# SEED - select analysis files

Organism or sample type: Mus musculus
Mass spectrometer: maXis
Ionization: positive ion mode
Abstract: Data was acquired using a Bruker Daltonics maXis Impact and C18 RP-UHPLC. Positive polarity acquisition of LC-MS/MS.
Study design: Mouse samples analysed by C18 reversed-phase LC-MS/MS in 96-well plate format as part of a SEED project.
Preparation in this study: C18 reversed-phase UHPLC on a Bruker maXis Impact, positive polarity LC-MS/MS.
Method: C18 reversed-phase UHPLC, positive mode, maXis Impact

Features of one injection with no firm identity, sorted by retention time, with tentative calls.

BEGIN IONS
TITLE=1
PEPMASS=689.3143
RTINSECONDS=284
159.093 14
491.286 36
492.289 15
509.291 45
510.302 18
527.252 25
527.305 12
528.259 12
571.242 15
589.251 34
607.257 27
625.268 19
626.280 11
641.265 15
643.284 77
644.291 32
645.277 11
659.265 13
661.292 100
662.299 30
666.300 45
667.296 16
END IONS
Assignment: Unassigned.

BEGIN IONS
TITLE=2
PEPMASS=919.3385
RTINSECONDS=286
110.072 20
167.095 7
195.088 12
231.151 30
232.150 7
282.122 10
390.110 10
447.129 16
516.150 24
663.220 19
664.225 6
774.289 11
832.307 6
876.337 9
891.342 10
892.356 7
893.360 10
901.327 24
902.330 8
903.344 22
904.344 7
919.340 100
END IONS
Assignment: Mass differences fit H2O to 901.327, CO to 891.342, HNCO to 876.337.

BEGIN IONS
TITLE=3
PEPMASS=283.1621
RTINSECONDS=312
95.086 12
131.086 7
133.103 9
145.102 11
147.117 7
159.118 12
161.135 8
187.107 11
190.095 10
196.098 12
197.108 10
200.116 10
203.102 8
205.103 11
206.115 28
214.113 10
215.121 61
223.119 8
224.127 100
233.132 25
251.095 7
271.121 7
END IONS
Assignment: Unassigned.

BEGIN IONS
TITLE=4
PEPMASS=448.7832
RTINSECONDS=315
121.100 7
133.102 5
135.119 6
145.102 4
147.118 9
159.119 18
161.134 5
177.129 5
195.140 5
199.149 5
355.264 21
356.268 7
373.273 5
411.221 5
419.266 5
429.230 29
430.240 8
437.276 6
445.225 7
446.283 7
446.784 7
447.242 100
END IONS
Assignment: Small ions: 147.118 C11H15+, 135.119 C10H15+.

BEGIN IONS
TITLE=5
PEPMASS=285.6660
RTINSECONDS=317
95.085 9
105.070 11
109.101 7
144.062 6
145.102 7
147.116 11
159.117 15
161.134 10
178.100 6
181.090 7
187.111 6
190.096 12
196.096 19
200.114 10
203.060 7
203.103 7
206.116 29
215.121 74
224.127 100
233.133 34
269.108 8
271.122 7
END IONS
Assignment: Not annotated.

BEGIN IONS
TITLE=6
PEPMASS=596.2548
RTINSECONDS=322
126.023 9 C2H8NO3S+
142.941 6
145.103 6 C11H13+
159.119 7 C12H15+
208.065 17 C7H14NO4S+
209.134 5 C16H17+
213.167 6 C16H21+
227.143 12 C16H19O+
227.187 4
319.242 16 C24H31+
335.236 7
337.254 47 C24H33O+
338.258 14
352.159 7 C18H26NO4S+
462.270 100 C22H40NO9+
463.274 23
464.278 7
478.257 7
480.279 9
481.278 4
495.344 5
575.287 4
END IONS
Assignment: Tentatively 3-Sulfocholyltaurine, CC(CCC(=O)NCCS(=O)(=O)O)C1CCC2C3C(O)CC4CC(OS(=O)(=O)O)CCC4(C)C3CC(O)C12C or a related isomer (C26H45NO10S2, [M+H]+). Class: Steroids and steroid derivatives. Estimated probability 0.52.
Ranked candidates for C26H45NO10S2 [M+H]+: 3-Sulfocholyltaurine, CC(CCC(=O)NCCS(=O)(=O)O)C1CCC2C3C(O)CC4CC(OS(=O)(=O)O)CCC4(C)C3CC(O)C12C 40% | CC(CCC(=O)NCCS(=O)(=O)O)C1CCC2C3C(OS(=O)(=O)O)CC4CC(O)CCC4(C)C3CC(O)C12C 13% | CC(CCC(=O)NCCS(=O)(=O)O)C1CCC2C3C(OS(=O)(=O)O)C(O)C4CC(O)CCC4(C)C3CCC12C 6% | none of these 41%

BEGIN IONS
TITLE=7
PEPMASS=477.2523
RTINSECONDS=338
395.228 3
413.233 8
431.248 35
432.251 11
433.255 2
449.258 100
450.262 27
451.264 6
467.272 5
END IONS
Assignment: Tentative formulas, best first: C27H33N4O4+ (score 0.14, explains 62%). Mass differences fit CO to 449.258, CH2O2 to 431.248.

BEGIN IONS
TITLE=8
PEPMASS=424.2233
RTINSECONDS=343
84.082 15 C5H10N+
105.070 8 C8H9+
120.081 100 C8H10N+
130.065 31 C9H8N+
131.053 8
148.078 37 C9H10NO+
149.081 7
166.089 9 C9H12NO2+
186.130 68 C13H16N+
187.132 17
203.156 8 C13H19N2+
214.123 12 C14H16NO+
222.130 26 C16H16N+
231.151 83 C14H19N2O+
232.154 18
268.138 14
277.156 68 C15H21N2O3+
278.157 15
333.198 44 C22H25N2O+
334.196 10 C21H24N3O+
379.203 35 C23H27N2O3+
380.198 8 C22H26N3O3+
END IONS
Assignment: C24H30N3O4+; most likely C24H29N3O4 as [M+H]+. No structure assigned. Class: Carboxylic acids and derivatives. Estimated probability 0.77.

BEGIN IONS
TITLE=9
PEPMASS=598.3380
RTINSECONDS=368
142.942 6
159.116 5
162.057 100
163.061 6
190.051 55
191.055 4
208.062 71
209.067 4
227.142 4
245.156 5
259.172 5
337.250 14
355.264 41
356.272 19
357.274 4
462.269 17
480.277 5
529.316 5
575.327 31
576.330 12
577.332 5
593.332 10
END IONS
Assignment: Tentative formulas, best first: C34H48NO8+ (score 0.14, explains 73%); C32H49NNaO8+ (score 0.10, explains 79%).

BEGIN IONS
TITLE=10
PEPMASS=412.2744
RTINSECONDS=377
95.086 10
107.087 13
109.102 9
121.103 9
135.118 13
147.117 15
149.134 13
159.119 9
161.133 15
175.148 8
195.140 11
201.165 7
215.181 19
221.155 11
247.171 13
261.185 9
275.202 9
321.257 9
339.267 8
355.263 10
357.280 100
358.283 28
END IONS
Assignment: Small ions: 159.119 C12H15+, 149.134 C11H17+, 135.118 C10H15+, 121.103 C9H13+, 109.102 C8H13+, 107.087 C8H11+, 95.086 C7H11+.

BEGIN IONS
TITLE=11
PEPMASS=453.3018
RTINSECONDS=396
95.086 100 C7H11+
107.087 57 C8H11+
109.102 56 C8H13+
111.081 53 C7H11O+
119.086 40 C9H11+
121.102 53 C9H13+
123.082 46 C8H11O+
123.118 61 C9H15+
133.102 73 C10H13+
135.118 92 C10H15+
145.102 38 C11H13+
147.118 57 C11H15+
149.134 78 C11H17+
159.119 52 C12H15+
161.134 68 C12H17+
163.149 65 C12H19+
175.149 57 C13H19+
189.166 53 C14H21+
201.166 43 C15H21+
203.181 52 C15H23+
219.176 44 C15H23O+
245.191 44 C17H25O+
END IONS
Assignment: Ion formula probably C29H41O4+. Estimated probability 0.69.

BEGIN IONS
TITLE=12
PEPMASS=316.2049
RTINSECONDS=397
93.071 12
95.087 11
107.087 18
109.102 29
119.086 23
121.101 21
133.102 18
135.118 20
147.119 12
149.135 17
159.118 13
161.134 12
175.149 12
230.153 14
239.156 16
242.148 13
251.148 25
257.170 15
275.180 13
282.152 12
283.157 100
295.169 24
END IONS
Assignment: Small ions: 161.134 C12H17+, 159.118 C12H15+, 149.135 C11H17+, 147.119 C11H15+, 135.118 C10H15+, 133.102 C10H13+, 119.086 C9H11+, 109.102 C8H13+, 107.087 C8H11+, 95.087 C7H11+, 93.071 C7H9+.

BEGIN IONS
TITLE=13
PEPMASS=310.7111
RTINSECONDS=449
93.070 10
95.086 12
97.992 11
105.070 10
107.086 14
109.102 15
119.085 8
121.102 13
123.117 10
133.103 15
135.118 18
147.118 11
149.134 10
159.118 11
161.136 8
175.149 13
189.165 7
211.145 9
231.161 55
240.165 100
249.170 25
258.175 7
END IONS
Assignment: Small ions: 109.102 C8H13+, 107.086 C8H11+, 105.070 C8H9+, 95.086 C7H11+, 93.070 C7H9+.

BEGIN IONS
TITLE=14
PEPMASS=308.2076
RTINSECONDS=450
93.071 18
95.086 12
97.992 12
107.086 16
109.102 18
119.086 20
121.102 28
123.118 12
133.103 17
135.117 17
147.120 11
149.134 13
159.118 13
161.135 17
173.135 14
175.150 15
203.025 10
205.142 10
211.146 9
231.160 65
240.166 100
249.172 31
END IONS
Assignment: Small ions: 173.135 C13H17+, 149.134 C11H17+, 133.103 C10H13+, 123.118 C9H15+, 121.102 C9H13+, 109.102 C8H13+, 107.086 C8H11+, 95.086 C7H11+, 93.071 C7H9+.

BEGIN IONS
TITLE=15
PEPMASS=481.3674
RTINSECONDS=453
95.087 13 C7H11+
107.087 13 C8H11+
109.103 17 C8H13+
135.120 16
147.119 14
149.133 14 C11H17+
161.137 16
163.149 27 C12H19+
175.151 15
189.166 20 C14H21+
201.167 16 C15H21+
203.181 30 C15H23+
207.178 13 C14H23O+
215.182 19 C16H23+
217.198 15 C16H25+
221.190 15
229.197 19 C17H25+
233.192 16 C16H25O+
247.208 14 C17H27O+
423.365 47
441.376 16
481.368 100 precursor
END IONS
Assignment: C30H50NaO3+; most likely C30H50O3 as [M+Na]+. No structure assigned. Estimated probability 0.86.

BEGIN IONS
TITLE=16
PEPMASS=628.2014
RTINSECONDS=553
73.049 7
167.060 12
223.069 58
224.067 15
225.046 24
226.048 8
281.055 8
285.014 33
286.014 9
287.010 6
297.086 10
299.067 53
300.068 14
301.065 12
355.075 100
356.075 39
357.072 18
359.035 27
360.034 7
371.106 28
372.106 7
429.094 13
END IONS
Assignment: Likely siloxane background ion. A better scan would help confirm this. Estimated probability 0.93.

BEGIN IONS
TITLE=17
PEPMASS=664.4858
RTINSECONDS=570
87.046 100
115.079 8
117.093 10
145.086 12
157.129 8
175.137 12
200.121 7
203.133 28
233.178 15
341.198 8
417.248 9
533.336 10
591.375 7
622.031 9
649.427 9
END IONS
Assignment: Small ions: 117.093 C6H13O2+, 87.046 C4H7O2+.

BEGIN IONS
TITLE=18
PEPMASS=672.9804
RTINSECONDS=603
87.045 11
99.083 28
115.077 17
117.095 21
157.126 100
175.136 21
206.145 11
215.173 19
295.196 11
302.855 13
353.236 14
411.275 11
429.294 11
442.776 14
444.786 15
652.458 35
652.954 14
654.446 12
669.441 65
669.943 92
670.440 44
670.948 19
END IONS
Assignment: Small ions: 115.077 C6H11O2+, 87.045 C4H7O2+.

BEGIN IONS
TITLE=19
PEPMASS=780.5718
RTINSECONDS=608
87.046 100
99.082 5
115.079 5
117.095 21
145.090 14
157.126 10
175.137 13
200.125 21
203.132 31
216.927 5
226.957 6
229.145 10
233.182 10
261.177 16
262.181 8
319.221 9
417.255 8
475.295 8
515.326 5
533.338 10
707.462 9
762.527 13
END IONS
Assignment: Small ions: 99.082 C6H11O+, 87.046 C4H7O2+.

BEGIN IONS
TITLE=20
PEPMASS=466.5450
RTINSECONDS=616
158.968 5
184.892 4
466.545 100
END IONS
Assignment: Likely inorganic or metal-containing ion. Estimated probability 0.80.

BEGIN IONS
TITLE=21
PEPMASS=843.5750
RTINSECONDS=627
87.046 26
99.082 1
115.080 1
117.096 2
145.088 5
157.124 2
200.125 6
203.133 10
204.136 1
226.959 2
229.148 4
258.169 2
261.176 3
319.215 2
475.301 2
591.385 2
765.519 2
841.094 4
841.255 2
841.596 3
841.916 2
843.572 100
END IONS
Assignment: Small ions: 157.124 C9H17O2+, 99.082 C6H11O+.

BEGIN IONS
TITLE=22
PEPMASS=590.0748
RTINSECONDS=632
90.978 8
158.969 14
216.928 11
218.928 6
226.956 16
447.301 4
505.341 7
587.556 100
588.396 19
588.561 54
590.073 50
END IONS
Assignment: Likely inorganic or metal-containing ion. Estimated probability 0.80.
